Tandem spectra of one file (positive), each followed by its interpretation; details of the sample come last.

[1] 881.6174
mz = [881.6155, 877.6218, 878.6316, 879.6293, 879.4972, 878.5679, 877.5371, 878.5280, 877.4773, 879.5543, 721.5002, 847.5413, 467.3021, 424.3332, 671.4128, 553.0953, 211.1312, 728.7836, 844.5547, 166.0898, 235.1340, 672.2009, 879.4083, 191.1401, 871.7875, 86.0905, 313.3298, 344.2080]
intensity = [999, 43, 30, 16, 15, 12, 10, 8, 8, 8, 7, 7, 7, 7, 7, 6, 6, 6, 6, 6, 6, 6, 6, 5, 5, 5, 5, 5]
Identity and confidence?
Best ion formula, uncertain: C44H90NaO15+. This ion alone may not settle the call. Retention 334 s.

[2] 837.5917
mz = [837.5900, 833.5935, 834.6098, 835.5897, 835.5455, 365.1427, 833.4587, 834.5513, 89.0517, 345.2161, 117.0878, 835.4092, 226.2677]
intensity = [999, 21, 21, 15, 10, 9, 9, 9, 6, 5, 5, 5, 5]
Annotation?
Best ion formula, uncertain: C42H86NaO14+. This ion alone may not settle the call. Retention 335 s.

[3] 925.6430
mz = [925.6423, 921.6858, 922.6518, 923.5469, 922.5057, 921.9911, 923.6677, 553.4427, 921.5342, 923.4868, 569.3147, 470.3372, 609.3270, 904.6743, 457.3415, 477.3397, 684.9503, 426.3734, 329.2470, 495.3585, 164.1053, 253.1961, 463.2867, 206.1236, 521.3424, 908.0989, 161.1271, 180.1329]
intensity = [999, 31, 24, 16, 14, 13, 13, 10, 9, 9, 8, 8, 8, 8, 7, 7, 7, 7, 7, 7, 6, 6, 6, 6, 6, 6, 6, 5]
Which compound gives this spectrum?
Best ion formula, uncertain: C46H94NaO16+. This ion alone may not settle the call. Retention 333 s.

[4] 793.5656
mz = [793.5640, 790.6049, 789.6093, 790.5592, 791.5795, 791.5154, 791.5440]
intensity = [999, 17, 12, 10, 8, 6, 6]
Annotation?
Best ion formula, uncertain: C44H83NaO8P+. This ion alone may not settle the call. Retention 335 s.

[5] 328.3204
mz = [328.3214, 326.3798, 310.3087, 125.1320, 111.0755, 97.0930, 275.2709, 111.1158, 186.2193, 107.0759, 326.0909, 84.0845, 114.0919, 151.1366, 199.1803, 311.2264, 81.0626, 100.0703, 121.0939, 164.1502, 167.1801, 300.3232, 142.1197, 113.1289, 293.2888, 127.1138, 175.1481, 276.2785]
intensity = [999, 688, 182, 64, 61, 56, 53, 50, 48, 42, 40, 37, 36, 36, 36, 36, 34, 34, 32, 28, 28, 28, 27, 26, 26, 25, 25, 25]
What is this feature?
Best ion formula, uncertain: C20H42NO2+. Retention 335 s.

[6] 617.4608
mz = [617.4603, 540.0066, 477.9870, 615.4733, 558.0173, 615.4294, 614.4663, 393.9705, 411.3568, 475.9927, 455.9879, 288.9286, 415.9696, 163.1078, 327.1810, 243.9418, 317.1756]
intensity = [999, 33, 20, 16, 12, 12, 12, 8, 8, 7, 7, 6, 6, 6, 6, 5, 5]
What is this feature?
Best ion formula, uncertain: C32H66NaO9+. This ion alone may not settle the call. Retention 341 s.

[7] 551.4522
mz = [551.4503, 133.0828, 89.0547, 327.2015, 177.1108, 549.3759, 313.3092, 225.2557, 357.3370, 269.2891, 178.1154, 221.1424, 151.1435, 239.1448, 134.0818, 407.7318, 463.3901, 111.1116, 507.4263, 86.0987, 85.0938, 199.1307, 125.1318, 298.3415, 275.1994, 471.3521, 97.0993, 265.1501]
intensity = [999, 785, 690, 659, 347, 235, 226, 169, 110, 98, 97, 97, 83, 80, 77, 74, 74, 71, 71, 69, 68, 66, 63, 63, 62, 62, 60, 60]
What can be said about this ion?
Fragments with one fitting formula: 125.1318 C9H17+, 97.0993 C7H13+. Retention 341 s.

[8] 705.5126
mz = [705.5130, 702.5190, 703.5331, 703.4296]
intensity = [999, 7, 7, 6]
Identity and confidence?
Best ion formula, uncertain: C36H74NaO11+. This ion alone may not settle the call. Retention 338 s.

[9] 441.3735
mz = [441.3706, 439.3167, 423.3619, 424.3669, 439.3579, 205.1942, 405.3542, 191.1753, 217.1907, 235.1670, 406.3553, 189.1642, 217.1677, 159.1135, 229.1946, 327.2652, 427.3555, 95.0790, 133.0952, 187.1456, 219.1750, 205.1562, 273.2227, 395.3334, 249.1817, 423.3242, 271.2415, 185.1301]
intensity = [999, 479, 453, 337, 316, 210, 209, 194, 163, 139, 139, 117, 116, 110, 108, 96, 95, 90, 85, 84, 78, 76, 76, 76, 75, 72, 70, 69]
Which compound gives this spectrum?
Best ion formula, uncertain: C30H49O2+. Retention 328 s.

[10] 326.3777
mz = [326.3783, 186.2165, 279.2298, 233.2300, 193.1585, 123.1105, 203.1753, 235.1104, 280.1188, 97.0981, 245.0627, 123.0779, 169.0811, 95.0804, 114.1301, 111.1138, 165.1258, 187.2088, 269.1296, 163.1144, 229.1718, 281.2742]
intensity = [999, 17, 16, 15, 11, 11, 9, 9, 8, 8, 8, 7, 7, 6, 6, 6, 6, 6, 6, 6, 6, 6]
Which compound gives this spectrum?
Best ion formula, uncertain: C22H48N+. A better scan would help confirm this. Retention 328 s.

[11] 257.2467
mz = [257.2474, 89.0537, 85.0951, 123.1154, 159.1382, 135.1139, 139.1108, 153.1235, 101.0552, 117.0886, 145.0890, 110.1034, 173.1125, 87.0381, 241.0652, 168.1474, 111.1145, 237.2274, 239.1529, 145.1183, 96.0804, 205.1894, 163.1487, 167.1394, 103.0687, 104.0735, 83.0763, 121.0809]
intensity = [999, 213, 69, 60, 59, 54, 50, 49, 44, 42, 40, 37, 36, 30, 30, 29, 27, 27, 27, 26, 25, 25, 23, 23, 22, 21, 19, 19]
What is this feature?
Composition C16H33O2+; not identified further. A better scan would help confirm this. Retention 327 s.

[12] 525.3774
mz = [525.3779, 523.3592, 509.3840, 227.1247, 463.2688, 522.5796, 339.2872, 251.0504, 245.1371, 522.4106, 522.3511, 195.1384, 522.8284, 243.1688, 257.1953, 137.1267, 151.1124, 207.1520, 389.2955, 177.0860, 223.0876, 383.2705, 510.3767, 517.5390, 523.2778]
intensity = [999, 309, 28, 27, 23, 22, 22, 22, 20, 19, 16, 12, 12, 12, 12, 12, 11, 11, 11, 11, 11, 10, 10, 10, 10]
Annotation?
Best ion formula, uncertain: C28H54NaO7+. A better scan would help confirm this. Retention 332 s.

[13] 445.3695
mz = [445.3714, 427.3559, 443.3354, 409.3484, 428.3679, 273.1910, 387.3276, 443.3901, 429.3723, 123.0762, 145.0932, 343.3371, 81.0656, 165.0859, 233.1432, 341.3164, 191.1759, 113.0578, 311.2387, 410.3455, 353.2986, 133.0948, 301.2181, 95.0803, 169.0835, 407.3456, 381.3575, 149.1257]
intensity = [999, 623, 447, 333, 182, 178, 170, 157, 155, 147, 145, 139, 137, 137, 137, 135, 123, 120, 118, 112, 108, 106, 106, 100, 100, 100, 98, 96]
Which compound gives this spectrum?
Losses from the precursor: H2O to 427.3559, 2 H2O to 409.3484. Retention 336 s.

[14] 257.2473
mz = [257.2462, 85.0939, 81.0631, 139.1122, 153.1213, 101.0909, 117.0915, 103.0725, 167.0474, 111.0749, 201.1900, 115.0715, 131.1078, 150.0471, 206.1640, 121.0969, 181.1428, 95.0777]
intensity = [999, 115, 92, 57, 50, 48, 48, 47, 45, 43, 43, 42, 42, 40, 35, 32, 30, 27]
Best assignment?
Best ion formula, uncertain: C16H33O2+. Retention 327 s.

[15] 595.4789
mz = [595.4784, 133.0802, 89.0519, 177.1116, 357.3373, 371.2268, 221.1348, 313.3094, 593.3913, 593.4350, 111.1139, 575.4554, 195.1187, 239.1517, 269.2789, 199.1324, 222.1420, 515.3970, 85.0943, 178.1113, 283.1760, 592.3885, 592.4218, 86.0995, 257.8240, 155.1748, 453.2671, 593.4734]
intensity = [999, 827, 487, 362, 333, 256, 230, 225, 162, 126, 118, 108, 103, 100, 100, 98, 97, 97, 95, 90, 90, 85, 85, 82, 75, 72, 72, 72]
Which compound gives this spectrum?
Ion C32H67O9+, likely [M+H]+ of C32H66O9; structure open. Retention 340 s.

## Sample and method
Source: Homo sapiens
Acquired on: maXis
Clinical group: healthy
Material: skin
Data set: DrugMetabolism
